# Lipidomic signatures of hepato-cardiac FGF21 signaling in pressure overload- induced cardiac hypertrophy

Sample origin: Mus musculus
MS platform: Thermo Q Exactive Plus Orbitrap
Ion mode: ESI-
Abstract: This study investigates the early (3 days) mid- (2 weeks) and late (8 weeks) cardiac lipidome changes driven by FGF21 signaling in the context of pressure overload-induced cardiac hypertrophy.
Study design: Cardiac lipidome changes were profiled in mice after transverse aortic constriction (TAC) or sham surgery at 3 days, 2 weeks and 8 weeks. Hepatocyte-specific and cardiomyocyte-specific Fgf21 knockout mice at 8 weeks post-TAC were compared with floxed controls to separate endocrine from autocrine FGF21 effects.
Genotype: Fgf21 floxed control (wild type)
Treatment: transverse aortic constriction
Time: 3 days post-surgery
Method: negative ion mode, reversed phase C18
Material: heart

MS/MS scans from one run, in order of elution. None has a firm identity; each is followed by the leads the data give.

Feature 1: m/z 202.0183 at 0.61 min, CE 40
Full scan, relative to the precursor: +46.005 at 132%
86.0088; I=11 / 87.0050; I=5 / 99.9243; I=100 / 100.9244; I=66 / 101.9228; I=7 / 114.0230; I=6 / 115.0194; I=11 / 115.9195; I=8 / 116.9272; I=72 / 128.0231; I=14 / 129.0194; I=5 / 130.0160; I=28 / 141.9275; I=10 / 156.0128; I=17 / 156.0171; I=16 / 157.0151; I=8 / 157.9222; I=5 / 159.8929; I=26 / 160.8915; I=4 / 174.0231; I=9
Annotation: Losses from the precursor: CH2O2 to 156.0128.

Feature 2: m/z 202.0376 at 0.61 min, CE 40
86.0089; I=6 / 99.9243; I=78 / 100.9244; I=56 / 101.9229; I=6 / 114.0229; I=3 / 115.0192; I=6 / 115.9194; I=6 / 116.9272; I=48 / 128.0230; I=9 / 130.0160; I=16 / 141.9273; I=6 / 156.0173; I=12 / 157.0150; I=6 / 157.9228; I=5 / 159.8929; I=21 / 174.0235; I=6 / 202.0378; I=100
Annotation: Likely inorganic or metal-containing ion. The spectrum may be mixed.

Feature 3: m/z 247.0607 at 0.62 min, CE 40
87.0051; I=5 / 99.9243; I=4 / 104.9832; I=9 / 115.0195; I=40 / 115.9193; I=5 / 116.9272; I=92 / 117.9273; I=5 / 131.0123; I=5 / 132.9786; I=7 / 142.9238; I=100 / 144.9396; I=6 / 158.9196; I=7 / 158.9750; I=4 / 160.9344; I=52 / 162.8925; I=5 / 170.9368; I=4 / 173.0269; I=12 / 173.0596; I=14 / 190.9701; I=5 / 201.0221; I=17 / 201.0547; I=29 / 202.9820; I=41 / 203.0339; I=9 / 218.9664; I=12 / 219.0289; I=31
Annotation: Losses from the precursor: C2H4 to 219.0289. The spectrum may be mixed.

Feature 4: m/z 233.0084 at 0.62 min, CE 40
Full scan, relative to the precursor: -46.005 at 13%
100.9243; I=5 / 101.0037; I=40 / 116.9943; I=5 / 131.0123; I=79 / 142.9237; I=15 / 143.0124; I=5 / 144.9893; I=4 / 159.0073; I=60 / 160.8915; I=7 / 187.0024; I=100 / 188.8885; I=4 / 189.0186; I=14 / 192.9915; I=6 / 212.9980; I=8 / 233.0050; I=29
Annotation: Losses from the precursor: CO2 to 189.0186, CH2O2 to 187.0024, C2H2O3 to 159.0073. Formula candidates: C5H6N4O5P- (score 0.42, explains 69%); C6H6ClN4O4- (score 0.10, explains 67%).

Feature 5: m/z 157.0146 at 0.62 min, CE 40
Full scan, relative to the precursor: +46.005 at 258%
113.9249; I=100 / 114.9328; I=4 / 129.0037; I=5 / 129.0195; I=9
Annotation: Likely inorganic or metal-containing ion.

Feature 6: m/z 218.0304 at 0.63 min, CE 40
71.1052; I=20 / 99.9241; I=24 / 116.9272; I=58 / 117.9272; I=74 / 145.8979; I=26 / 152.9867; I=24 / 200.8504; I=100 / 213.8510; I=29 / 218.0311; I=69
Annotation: Likely inorganic or metal-containing ion.

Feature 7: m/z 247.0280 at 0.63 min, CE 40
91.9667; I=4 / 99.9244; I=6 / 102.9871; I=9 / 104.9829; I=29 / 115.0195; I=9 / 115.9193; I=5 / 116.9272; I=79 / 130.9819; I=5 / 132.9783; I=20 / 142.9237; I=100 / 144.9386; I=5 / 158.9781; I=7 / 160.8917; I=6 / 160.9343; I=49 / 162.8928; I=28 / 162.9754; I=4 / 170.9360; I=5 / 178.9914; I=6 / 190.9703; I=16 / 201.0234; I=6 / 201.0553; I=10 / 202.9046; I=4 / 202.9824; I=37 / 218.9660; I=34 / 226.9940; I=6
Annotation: Likely inorganic or metal-containing ion. The spectrum may be mixed.

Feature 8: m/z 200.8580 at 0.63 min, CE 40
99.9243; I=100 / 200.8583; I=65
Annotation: Likely inorganic or metal-containing ion.
